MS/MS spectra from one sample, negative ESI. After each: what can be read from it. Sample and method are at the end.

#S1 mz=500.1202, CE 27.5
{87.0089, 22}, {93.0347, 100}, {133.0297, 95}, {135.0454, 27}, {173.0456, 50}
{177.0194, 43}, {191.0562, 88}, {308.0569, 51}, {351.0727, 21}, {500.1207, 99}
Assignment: Ranked ion formulas (unconfirmed): C24H22NO11-, score 0.85. If C24H22NO11-: main product ions: 351.0727 C16H15O9-, 308.0569 C17H10NO5-, 191.0562 C7H11O6-, 177.0194 C9H5O4-, 173.0456 C7H9O5-, 135.0454 C8H7O2-, 133.0297 C8H5O2-, 93.0347 C6H5O-, 87.0089 C3H3O3-.

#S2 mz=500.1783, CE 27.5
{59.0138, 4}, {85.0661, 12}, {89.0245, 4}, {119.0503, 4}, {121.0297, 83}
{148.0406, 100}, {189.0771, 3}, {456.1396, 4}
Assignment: Best ion formula, uncertain: C22H30NO12-. Estimated probability 0.86.
Peaks: 59.0138: C2H3O2-; 85.0661: C5H9O-; 89.0245: C3H5O3-; 121.0297: C7H5O2-; 148.0406: C8H6NO2-

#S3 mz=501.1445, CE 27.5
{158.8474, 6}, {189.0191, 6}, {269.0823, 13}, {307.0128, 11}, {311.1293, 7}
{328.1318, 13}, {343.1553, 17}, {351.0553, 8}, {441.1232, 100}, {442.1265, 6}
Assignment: Ranked ion formulas (unconfirmed): C22H29O11S-, score 0.59. Top candidate: [M-H]- of C22H30O11S. If C22H29O11S-: fragments: 441.1232 C20H25O9S-, 351.0553 C16H15O7S-, 343.1553 C20H23O5-, 311.1293 C19H19O4-, 307.0128 C10H11O9S-, 269.0823 C16H13O4-. Precursor loses C2H4O2 to 441.1232.

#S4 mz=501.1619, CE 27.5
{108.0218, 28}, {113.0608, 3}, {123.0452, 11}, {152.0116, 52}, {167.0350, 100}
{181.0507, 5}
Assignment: Likely formula C22H30O13 ([M-H]-, ion C22H29O13-). Likely class: Tannins. Estimated probability 0.88.
Peaks: 108.0218: C6H4O2-•; 123.0452: C7H7O2-; 152.0116: C7H4O4-•; 167.0350: C8H7O4-; 181.0507: C9H9O4-

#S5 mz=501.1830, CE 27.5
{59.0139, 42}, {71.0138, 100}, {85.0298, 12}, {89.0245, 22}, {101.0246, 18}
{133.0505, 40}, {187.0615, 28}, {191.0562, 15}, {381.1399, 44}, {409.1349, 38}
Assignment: Best ion formula, uncertain: C19H33O15-. Estimated probability 0.87.
Possible structures (probability): CC1OC(OC2C(O)C(O)C(CO)OC2(C)OC2OC(CO)C(O)C(O)C2O)C(O)C(O)C1O as [M-H]-: 0.13; alpha-Rhap-(1->2)-Rhap-(1->2)-Rhap, CC1OC(OC2C(OC3C(O)OC(C)C(O)C3O)OC(C)C(O)C2O)C(O)C(O)C1O as [M+HCOO]-: 0.04; CC1OCC(OC2OCC(OC3OCC(O)C(O)C(O)C3O)C(O)C(O)C2O)C(O)C(O)C1O as [M-H]-: 0.04; COC1OC(COC2OC(C)C(O)C(O)C2O)C(O)C(O)C1OC1OC(CO)C(O)C(O)C1O as [M-H]-: 0.04; CC1OC(COC2C(O)C(O)OC(CO)C2OC2OC(CO)C(O)C(O)C2O)C(O)C(O)C1O as [M-H]-: 0.03; other: 0.72
Peaks: 59.0139: C2H3O2-; 71.0138: C3H3O2-; 85.0298: C4H5O2-; 89.0245: C3H5O3-; 101.0246: C4H5O3-; 133.0505: C5H9O4-; 187.0615: C8H11O5-; 191.0562: C7H11O6-; 381.1399: C15H25O11- (loss of C4H8O4); 409.1349: C16H25O12- (loss of C3H8O3)

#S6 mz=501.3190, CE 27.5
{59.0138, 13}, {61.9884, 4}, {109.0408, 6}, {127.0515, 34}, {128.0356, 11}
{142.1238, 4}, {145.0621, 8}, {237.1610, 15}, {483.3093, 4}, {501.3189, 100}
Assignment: Ranked ion formulas (unconfirmed): C25H45N2O8-, score 0.53. If C25H45N2O8-: peaks explained: 483.3093 C25H43N2O7-, 237.1610 C13H21N2O2-, 145.0621 C5H9N2O3-, 142.1238 C8H16NO-, 128.0356 C5H6NO3-, 127.0515 C5H7N2O2-, 109.0408 C5H5N2O-, 59.0138 C2H3O2-. Precursor loses H2O to 483.3093.

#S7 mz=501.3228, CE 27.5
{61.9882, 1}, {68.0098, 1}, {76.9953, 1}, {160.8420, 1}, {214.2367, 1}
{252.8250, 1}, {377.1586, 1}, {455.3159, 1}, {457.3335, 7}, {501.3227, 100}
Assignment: Ranked ion formulas (unconfirmed): C30H45O6-, score 0.52. If C30H45O6-: main product ions: 457.3335 C29H45O4-, 455.3159 C29H43O4-. Precursor loses CO2 to 457.3335.

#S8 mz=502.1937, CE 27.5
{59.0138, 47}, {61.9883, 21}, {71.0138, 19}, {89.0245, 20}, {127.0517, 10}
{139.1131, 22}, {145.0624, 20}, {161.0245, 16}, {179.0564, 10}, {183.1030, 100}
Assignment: Ranked ion formulas (unconfirmed): C23H28N5O8-, score 0.12. By mass alone: 145.0624 C5H9N2O3-, 139.1131 C9H15O-, 127.0517 C5H7N2O2-, 89.0245 C3H5O3-, 71.0138 C3H3O2-, 59.0138 C2H3O2-. Often a marker: 89.0245 (lactate); isomers are possible.

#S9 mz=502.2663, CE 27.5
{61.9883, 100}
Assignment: Ranked ion formulas (unconfirmed): C24H40NO10-, score 0.64.

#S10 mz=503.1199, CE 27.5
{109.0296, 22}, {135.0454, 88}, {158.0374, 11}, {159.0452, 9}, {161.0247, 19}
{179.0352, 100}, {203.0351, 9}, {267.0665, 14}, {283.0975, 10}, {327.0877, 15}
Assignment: Tentatively O=C(C=Cc1ccc(O)c(O)c1)OC1OC(CO)C(O)C(O)C1OC(=O)C=Cc1ccc(O)c(O)c1 or a related isomer (C24H24O12, [M-H]-). Estimated probability 0.52.
Possible structures for C24H24O12 [M-H]- (probability): O=C(C=Cc1ccc(O)c(O)c1)OC1OC(CO)C(O)C(O)C1OC(=O)C=Cc1ccc(O)c(O)c1: 0.06; O=C(C=Cc1ccc(O)c(O)c1)OC1OC(CO)C(O)C(OC(=O)C=Cc2ccc(O)c(O)c2)C1O: 0.04; other: 0.90
Peaks: 109.0296: C6H5O2-; 135.0454: C8H7O2-; 158.0374: C10H6O2-•; 159.0452: C10H7O2-; 161.0247: C9H5O3-; 179.0352: C9H7O4-; 203.0351: C11H7O4-; 267.0665: C16H11O4-; 283.0975: C17H15O4-; 327.0877: C18H15O6- (loss of C6H8O6)

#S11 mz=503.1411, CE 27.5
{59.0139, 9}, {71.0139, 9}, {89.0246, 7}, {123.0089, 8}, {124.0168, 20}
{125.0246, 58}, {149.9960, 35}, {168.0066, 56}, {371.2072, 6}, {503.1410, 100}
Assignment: Best ion formula, uncertain: C21H27O14-. Estimated probability 0.63.
Peaks: 59.0139: C2H3O2-; 71.0139: C3H3O2-; 89.0246: C3H5O3-; 124.0168: C6H4O3-•; 125.0246: C6H5O3-; 168.0066: C7H4O5-•; 503.1410: precursor

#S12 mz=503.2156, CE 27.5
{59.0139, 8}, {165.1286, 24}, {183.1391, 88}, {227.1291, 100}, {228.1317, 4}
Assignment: By mass alone: 165.1286 C11H17O-, 59.0139 C2H3O2-.

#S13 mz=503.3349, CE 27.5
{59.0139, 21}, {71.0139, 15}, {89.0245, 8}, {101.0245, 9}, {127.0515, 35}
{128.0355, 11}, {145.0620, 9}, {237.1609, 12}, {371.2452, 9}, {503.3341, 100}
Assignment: Ranked ion formulas (unconfirmed): C25H47N2O8-, score 0.46; C26H43N6O4-, score 0.14. By mass alone: 145.0620 C5H9N2O3-, 128.0355 C5H6NO3-, 127.0515 C5H7N2O2-, 101.0245 C4H5O3-, 89.0245 C3H5O3-, 71.0139 C3H3O2-, 59.0139 C2H3O2-. Often a marker: 89.0245 (lactate); isomers are possible.

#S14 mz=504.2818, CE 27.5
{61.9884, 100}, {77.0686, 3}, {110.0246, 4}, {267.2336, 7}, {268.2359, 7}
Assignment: Best ion formula, uncertain: C24H42NO10-. Estimated probability 0.53.
Peaks: 110.0246: C5H4NO2-; 267.2336: C17H31O2-

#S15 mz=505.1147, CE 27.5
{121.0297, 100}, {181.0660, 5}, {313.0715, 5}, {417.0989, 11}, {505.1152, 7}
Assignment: Best ion formula, uncertain: C27H21O10-. Estimated probability 0.66.
Peaks: 121.0297: C7H5O2-; 181.0660: C13H9O-; 313.0715: C17H13O6- (loss of C10H8O4); 417.0989: C24H17O7- (loss of C3H4O3); 505.1152: precursor

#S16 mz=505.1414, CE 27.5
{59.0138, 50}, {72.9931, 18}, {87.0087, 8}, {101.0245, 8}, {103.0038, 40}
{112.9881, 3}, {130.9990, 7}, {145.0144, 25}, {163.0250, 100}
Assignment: By mass alone: 103.0038 C3H3O4-, 101.0245 C4H5O3-, 87.0087 C3H3O3-, 72.9931 C2HO3-, 59.0138 C2H3O2-.

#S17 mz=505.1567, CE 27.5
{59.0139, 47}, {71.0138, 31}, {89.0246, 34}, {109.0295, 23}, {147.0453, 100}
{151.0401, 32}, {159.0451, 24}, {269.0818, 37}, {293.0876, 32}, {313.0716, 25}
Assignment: Best ion formula, uncertain: C21H29O14-. Estimated probability 0.83.
Peaks: 59.0139: C2H3O2-; 71.0138: C3H3O2-; 89.0246: C3H5O3-; 109.0295: C6H5O2-; 147.0453: C9H7O2-; 151.0401: C8H7O3-; 159.0451: C10H7O2-; 269.0818: C16H13O4-; 293.0876: C11H17O9-

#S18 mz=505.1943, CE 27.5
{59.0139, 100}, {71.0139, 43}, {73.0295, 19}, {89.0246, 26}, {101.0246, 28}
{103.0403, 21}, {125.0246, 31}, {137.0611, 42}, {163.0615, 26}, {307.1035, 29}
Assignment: Likely formula C20H30O11 ([M+CH3COO]-, ion C22H33O13-). Estimated probability 0.79.
Peaks: 59.0139: C2H3O2-; 71.0139: C3H3O2-; 73.0295: C3H5O2-; 89.0246: C3H5O3-; 101.0246: C4H5O3-; 103.0403: C4H7O3-; 125.0246: C6H5O3-; 137.0611: C8H9O2-; 163.0615: C6H11O5-; 307.1035: C12H19O9- (loss of C10H14O4)

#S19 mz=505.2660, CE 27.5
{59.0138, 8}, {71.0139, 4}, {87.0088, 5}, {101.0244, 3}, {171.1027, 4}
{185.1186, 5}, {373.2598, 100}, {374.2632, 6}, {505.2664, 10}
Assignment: Best ion formula, uncertain: C24H41O11-. Estimated probability 0.51.
Peaks: 59.0138: C2H3O2-; 87.0088: C3H3O3-; 185.1186: C10H17O3-; 373.2598: C20H37O6- (loss of C4H4O5); 505.2664: precursor

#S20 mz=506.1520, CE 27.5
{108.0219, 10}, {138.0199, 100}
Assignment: Tentatively CC1OC(OC2C(Oc3ccc([N+](=O)[O-])cc3)OC(CO)C(O)C2O)C(O)C(O)C1O or a related isomer (C18H25NO12, [M+CH3COO]-). Likely class: Benzene and substituted derivatives. Estimated probability 0.50.
Possible structures for C18H25NO12 [M+CH3COO]- (probability): CC1OC(OC2C(Oc3ccc([N+](=O)[O-])cc3)OC(CO)C(O)C2O)C(O)C(O)C1O: 0.38; other: 0.62
Peaks: 108.0219: C6H4O2-•; 138.0199: C6H4NO3-

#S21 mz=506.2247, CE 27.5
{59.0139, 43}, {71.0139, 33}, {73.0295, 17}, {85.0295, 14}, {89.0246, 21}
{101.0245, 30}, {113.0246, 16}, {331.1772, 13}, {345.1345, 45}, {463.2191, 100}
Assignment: Best ion formula, uncertain: C22H36NO12-. Estimated probability 0.53.
Peaks: 59.0139: C2H3O2-; 71.0139: C3H3O2-; 73.0295: C3H5O2-; 85.0295: C4H5O2-; 89.0246: C3H5O3-; 101.0245: C4H5O3-; 113.0246: C5H5O3-; 331.1772: C16H27O7- (loss of C6H9NO5); 345.1345: C19H21O6- (loss of C3H15NO6); 463.2191: C21H35O11- (loss of HNCO)

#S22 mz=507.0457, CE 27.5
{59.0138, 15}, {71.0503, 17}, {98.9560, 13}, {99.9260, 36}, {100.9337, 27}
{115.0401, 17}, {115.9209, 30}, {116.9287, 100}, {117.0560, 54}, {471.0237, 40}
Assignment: Precursor loses 2 H2O to 471.0237. By mass alone: 117.0560 C5H9O3-, 115.0401 C5H7O3-, 71.0503 C4H7O-, 59.0138 C2H3O2-.

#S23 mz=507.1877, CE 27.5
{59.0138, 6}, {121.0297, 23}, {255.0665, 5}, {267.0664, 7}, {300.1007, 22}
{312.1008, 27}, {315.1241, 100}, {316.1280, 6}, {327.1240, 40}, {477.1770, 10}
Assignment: Tentatively Massonianoside D, COc1cc(C2Oc3c(O)cc(CCCO)cc3C2CO)ccc1OC1OC(CO)C(O)C(O)C1O or a related isomer (C25H32O11, [M-H]-). Estimated probability 0.52.
Peaks: 59.0138: C2H3O2-; 121.0297: C7H5O2-; 255.0665: C15H11O4-; 267.0664: C16H11O4-; 300.1007: C17H16O5-•; 312.1008: C18H16O5-•; 315.1241: C18H19O5- (loss of C7H12O6); 327.1240: C19H19O5- (loss of C6H12O6); 477.1770: C24H29O10- (loss of CH2O)

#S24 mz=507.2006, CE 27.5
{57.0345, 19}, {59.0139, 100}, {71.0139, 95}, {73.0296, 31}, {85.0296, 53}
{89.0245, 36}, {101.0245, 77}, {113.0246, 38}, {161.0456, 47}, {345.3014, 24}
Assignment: Best ion formula, uncertain: C23H36ClO10-. Estimated probability 0.51.
Peaks: 57.0345: C3H5O-; 59.0139: C2H3O2-; 71.0139: C3H3O2-; 73.0296: C3H5O2-; 85.0296: C4H5O2-; 89.0245: C3H5O3-; 101.0245: C4H5O3-; 113.0246: C5H5O3-; 161.0456: C6H9O5-

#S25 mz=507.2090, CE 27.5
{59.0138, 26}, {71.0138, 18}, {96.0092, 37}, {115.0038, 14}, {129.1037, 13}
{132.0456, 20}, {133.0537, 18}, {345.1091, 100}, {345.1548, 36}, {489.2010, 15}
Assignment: Ranked ion formulas (unconfirmed): C23H31N4O9-, score 0.29. By mass alone: 129.1037 C6H13N2O-, 115.0038 C4H3O4-, 96.0092 C4H2NO2-, 71.0138 C3H3O2-, 59.0138 C2H3O2-.

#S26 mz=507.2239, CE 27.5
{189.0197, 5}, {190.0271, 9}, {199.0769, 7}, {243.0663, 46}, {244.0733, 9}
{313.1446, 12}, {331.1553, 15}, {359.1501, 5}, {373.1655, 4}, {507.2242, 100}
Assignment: Best ion formula, uncertain: C26H35O10-. Estimated probability 0.83.
Peaks: 190.0271: C10H6O4-•; 199.0769: C13H11O2-; 243.0663: C14H11O4-; 244.0733: C14H12O4-•; 313.1446: C19H21O4- (loss of C7H14O6); 331.1553: C19H23O5- (loss of C7H12O5); 359.1501: C20H23O6- (loss of C6H12O4); 373.1655: C21H25O6- (loss of C5H10O4); 507.2242: precursor

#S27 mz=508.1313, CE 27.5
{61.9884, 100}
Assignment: Ranked ion formulas (unconfirmed): C19H26NO15-, score 0.83; C20H30NO10S2-, score 0.12.

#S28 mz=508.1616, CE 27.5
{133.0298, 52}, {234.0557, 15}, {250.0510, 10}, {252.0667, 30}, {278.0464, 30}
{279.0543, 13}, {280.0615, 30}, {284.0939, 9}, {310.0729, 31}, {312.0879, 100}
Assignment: Ranked ion formulas (unconfirmed): C27H26NO9-, score 0.80. Top candidate: [M-H]- of C27H27NO9. If C27H26NO9-: fragment formulas: 312.0879 C17H14NO5-, 310.0729 C17H12NO5-, 284.0939 C16H14NO4-, 280.0615 C16H10NO4-, 252.0667 C15H10NO3-, 250.0510 C15H8NO3-, 234.0557 C15H8NO2-, 133.0298 C8H5O2-.

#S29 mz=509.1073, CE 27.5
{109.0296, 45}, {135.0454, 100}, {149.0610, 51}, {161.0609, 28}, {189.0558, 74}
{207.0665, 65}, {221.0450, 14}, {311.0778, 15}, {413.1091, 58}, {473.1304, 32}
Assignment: Likely formula C20H26O13 ([M+Cl]-, ion C20H26ClO13-). Estimated probability 0.86.
Peaks: 109.0296: C6H5O2-; 135.0454: C8H7O2-; 149.0610: C9H9O2-; 161.0609: C10H9O2-; 189.0558: C11H9O3-; 207.0665: C11H11O4-; 221.0450: C11H9O5-; 311.0778: C14H15O8- (loss of C6H11ClO5); 413.1091: C18H21O11- (loss of C2H5ClO2); 473.1304: C20H25O13- (loss of HCl)

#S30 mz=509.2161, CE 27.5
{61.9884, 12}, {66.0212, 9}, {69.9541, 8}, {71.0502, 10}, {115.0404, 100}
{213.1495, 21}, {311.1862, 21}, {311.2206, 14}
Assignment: By mass alone: 115.0404 C5H7O3-, 71.0502 C4H7O-.

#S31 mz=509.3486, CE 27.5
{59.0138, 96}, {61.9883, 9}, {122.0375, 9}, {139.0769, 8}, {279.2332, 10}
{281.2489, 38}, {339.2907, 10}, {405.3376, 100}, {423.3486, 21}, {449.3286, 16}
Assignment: Best ion formula, uncertain: C29H49O7-. Estimated probability 0.80.
Peaks: 59.0138: C2H3O2-; 139.0769: C8H11O2-; 279.2332: C18H31O2-; 281.2489: C18H33O2-; 339.2907: C21H39O3- (loss of C8H10O4); 405.3376: C26H45O3- (loss of C3H4O4); 423.3486: C26H47O4- (loss of C3H2O3); 449.3286: C27H45O5- (loss of C2H4O2)

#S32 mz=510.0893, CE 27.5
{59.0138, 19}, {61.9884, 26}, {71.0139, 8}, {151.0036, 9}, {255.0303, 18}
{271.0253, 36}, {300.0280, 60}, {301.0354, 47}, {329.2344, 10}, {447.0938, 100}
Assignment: Best ion formula, uncertain: C21H20NO14-. Estimated probability 0.58.
Peaks: 59.0138: C2H3O2-; 71.0139: C3H3O2-; 300.0280: C15H8O7-•; 301.0354: C15H9O7-

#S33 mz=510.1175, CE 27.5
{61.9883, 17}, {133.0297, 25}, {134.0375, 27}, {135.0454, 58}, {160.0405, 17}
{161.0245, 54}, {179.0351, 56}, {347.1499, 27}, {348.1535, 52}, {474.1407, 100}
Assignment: Precursor loses HCl to 474.1407.

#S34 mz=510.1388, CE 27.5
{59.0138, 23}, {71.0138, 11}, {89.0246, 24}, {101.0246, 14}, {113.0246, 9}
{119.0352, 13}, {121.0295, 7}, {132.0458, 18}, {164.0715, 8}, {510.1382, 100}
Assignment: Ranked ion formulas (unconfirmed): C26H24NO10-, score 0.18. By mass alone: 113.0246 C5H5O3-, 101.0246 C4H5O3-, 89.0246 C3H5O3-, 71.0138 C3H3O2-, 59.0138 C2H3O2-. Often a marker: 113.0246 (hexuronic acid or hexose fragment), 89.0246 (lactate); isomers are possible.

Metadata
Organism listed for the study: Clematis chinensis
Mass spectrometer: Q Exactive
Data set: Reference metabolome of Clematis chinensis, several tissues, redundant spectra removed
